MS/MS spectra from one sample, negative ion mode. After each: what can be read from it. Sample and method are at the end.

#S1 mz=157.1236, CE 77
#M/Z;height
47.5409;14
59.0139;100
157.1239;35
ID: Ion C9H17O2-, likely [M-H]- of C9H18O2; structure open. A better scan would help confirm this. Confidence 0.75. The spectrum may be mixed. Retention 1100 s.
Structure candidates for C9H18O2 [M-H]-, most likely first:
- Heptyl acetate, CCCCCCCOC(C)=O 0.26
- not listed 0.74
Fragment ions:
- 157.1239 C9H17O2- precursor
- 59.0139 C2H3O2- loss of C7H14

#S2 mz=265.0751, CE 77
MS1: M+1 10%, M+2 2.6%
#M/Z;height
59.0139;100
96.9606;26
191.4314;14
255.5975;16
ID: The ion is C10H17O6S-. A better scan would help confirm this. Confidence 0.90. Retention 1100 s.
Fragment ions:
- 96.9606 HO4S- loss of C10H16O2
- 59.0139 C2H3O2-

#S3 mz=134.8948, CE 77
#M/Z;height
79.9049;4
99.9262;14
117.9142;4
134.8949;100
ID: Reads as inorganic or metal-containing ion. A better scan would help confirm this. Confidence 0.77. Retention 1100 s.

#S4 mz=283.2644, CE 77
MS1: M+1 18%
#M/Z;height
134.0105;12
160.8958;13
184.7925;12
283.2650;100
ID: The ion is C18H35O2-. A better scan would help confirm this. Retention 1100 s.

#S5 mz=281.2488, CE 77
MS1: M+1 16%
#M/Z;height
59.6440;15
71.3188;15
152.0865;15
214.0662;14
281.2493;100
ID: Best ion formula, uncertain: C18H33O2-. A better scan would help confirm this. Retention 1100 s.

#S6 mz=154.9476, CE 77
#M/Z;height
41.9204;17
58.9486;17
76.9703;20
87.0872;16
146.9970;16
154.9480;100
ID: Best ion formula, uncertain: C2H3O4S2-. The spectrum may be mixed. Retention 1101 s.

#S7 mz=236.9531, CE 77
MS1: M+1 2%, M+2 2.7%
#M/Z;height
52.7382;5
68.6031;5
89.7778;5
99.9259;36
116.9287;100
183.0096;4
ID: Reads as inorganic or metal-containing ion. A better scan would help confirm this. Confidence 0.78. Retention 1101 s.

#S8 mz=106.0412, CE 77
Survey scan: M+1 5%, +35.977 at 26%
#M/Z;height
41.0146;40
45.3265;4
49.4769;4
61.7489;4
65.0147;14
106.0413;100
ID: Ion C5H4N3-, likely [M-H]- of C5H5N3; structure open. Confidence 0.89. Retention 1101 s.
Structure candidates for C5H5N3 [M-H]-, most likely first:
- 5-ethynyl-1H-imidazol-2-amine, C#Cc1cnc(N)[nH]1 0.10
- CC(CC#N)=NC#N (in silico) 0.04
- not listed 0.86
Fragment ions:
- 106.0413 C5H4N3- precursor
- 65.0147 C3HN2- loss of C2H3N

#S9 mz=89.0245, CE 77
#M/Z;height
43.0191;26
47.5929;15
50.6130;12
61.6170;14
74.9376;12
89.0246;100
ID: The ion is C3H5O3-. A better scan would help confirm this. Retention 1101 s.

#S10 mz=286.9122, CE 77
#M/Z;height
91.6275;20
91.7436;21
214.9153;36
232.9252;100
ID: Reads as inorganic or metal-containing ion. A better scan would help confirm this. Confidence 0.78. Retention 1102 s.

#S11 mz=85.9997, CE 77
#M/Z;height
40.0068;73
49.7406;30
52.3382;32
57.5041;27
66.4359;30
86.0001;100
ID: The ion is CN3O2-. A better scan would help confirm this. Retention 1102 s.

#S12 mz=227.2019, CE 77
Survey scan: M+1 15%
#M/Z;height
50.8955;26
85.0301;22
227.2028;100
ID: The ion is C14H27O2-. A better scan would help confirm this. Retention 1102 s.

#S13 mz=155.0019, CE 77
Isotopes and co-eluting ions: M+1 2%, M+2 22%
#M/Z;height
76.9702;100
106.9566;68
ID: Best ion formula, uncertain: C3H7O5S-. A better scan would help confirm this. Confidence 0.90. Retention 1102 s.
Structure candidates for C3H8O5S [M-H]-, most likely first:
- methyl 2,2-dihydroxyethanesulfonate, COS(=O)(=O)CC(O)O 0.07
- 2-hydroxypropan-2-yl hydrogen sulfate, CC(C)(O)OS(=O)(=O)O 0.03
- not listed 0.90
Fragment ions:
- 76.9702 CHO2S- loss of C2H6O3

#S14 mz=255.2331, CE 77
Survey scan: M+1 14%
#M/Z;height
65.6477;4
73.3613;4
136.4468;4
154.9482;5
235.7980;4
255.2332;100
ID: The ion is C16H31O2-. A better scan would help confirm this. Retention 1102 s.

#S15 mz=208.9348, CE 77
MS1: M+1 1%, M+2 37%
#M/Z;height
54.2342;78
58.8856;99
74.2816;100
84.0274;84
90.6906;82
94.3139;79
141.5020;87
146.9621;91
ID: Best ion formula, uncertain: C2H6ClO5S2-. This ion alone may not settle the call. Much of the strong signal is not assigned to this ion. Retention 1102 s.

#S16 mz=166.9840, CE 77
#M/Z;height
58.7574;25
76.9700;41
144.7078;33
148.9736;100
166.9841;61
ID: Reads as inorganic or metal-containing ion. Confidence 0.80. Retention 1102 s.

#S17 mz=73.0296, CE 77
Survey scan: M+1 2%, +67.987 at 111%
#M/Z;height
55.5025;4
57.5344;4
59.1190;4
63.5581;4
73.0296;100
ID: Best ion formula, uncertain: C3H5O2-. A better scan would help confirm this. Retention 1103 s.

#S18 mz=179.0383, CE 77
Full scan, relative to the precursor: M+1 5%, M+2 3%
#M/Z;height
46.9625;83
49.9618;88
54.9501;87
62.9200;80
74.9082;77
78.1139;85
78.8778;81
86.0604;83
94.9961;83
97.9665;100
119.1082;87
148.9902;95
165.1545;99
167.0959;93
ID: Best ion formula, uncertain: C6H11O4S-. A better scan would help confirm this. Much of the strong signal is not assigned to this ion. Retention 1103 s.

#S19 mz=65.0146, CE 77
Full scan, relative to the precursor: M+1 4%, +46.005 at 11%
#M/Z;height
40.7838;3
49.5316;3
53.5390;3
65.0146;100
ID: The ion is C3HN2-. A better scan would help confirm this. Retention 1104 s.

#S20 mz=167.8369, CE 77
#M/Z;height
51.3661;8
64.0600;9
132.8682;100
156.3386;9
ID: Reads as inorganic or metal-containing ion. A better scan would help confirm this. Confidence 0.78. Retention 1104 s.

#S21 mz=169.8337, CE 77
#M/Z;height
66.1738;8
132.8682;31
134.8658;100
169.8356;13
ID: Reads as inorganic or metal-containing ion. A better scan would help confirm this. Confidence 0.78. Retention 1104 s.

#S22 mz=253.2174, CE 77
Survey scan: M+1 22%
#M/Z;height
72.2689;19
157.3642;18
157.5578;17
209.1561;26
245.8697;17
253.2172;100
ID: The ion is C16H29O2-. A better scan would help confirm this. Retention 1104 s.

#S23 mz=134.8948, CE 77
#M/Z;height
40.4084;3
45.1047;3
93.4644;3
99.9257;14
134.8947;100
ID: Reads as inorganic or metal-containing ion. A better scan would help confirm this. Confidence 0.78. Retention 1104 s.

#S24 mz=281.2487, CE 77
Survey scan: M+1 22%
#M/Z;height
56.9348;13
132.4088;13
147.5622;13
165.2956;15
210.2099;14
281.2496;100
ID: The ion is C18H33O2-. A better scan would help confirm this. Retention 1104 s.

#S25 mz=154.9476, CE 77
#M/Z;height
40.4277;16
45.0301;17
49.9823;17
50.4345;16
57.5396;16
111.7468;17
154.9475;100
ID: Best ion formula, uncertain: C2H3O4S2-. A better scan would help confirm this. The spectrum may be mixed. Retention 1104 s.

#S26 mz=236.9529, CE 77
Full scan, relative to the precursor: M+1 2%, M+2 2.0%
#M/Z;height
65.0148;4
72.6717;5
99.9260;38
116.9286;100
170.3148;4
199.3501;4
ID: Reads as inorganic or metal-containing ion. A better scan would help confirm this. Confidence 0.78. Retention 1105 s.

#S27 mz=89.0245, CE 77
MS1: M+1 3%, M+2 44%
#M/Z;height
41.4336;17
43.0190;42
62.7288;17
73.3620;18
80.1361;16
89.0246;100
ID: The ion is C3H5O3-. A better scan would help confirm this. Retention 1105 s.

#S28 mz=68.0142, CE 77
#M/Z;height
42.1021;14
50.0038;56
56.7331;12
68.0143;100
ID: Ion C3H2NO-, likely [M-H]- of C3H3NO; structure open. A better scan would help confirm this. Confidence 0.86. Retention 1105 s.
Fragment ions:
- 68.0143 C3H2NO- precursor
- 50.0038 C3N- loss of H2O

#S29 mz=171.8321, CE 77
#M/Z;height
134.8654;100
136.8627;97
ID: Reads as inorganic or metal-containing ion. A better scan would help confirm this. Confidence 0.78. Retention 1105 s.

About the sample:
Instrument: Thermo Orbitrap Exploris 240
Run type: blank
This injection: material: Bacterial cells
Dataset: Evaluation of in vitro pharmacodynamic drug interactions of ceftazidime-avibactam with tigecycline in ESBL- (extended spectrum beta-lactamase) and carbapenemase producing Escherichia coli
